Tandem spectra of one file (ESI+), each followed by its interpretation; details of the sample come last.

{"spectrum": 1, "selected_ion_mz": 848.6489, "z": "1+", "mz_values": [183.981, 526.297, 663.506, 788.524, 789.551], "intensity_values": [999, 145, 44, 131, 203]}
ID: Ion formula probably C50H91NO7P+. A better scan would help confirm this. Much of the strong signal is not assigned to this ion. Retention time: 1353 s.

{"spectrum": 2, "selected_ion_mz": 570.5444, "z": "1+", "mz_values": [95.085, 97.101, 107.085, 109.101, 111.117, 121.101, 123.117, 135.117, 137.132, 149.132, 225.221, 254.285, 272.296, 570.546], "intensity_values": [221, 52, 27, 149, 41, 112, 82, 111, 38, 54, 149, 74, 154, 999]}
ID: Small ions: 149.132 C11H17+, 137.132 C10H17+, 135.117 C10H15+, 123.117 C9H15+, 121.101 C9H13+, 111.117 C8H15+, 109.101 C8H13+, 107.085 C8H11+, 97.101 C7H13+, 95.085 C7H11+. Retention time: 1346 s.

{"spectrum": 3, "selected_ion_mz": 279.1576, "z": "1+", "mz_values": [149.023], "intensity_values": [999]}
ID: C16H23O4+; most likely C16H22O4 as [M+H]+. No structure assigned. Retention time: 1416 s.
Peak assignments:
- 149.023: C8H5O3+
Chance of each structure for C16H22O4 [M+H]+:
- Dibutyl phthalate, CCCCOC(=O)c1ccccc1C(=O)OCCCC 0.27
- Diisobutyl phthalate, CC(C)COC(=O)c1ccccc1C(=O)OCC(C)C 0.07
- Octyl hydrogen phthalate, CCCCCCCCOC(=O)c1ccccc1C(=O)O 0.07
- other 0.59

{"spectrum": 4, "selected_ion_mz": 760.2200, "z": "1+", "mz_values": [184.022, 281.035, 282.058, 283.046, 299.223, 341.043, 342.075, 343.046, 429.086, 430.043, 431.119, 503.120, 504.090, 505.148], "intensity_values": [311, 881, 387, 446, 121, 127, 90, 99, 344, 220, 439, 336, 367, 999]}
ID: Reads as siloxane background ion. A better scan would help confirm this. Retention time: 1357 s.

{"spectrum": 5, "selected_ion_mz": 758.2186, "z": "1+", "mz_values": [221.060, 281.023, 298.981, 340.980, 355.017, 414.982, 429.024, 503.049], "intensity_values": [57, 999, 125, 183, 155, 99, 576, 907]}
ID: Reads as siloxane background ion. A better scan would help confirm this. Retention time: 1354 s.

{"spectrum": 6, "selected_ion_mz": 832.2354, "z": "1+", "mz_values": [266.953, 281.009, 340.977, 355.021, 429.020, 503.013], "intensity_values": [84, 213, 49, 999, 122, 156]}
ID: Reads as siloxane background ion. A better scan would help confirm this. Retention time: 1396 s.

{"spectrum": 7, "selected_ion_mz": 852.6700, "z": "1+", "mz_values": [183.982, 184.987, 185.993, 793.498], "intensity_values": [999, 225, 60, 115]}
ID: Ion formula probably C50H93NO7P+. What was isolated is the M+2 isotope of that ion. Retention time: 1362 s.

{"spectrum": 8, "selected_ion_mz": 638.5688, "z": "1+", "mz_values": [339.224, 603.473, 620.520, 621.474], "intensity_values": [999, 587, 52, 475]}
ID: Ion formula probably C39H76NO5+. A better scan would help confirm this. Much of the strong signal is not assigned to this ion. Retention time: 1389 s.

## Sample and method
Organism: Homo sapiens
Mass spectrometer: LTQ Velos ETD
Preparation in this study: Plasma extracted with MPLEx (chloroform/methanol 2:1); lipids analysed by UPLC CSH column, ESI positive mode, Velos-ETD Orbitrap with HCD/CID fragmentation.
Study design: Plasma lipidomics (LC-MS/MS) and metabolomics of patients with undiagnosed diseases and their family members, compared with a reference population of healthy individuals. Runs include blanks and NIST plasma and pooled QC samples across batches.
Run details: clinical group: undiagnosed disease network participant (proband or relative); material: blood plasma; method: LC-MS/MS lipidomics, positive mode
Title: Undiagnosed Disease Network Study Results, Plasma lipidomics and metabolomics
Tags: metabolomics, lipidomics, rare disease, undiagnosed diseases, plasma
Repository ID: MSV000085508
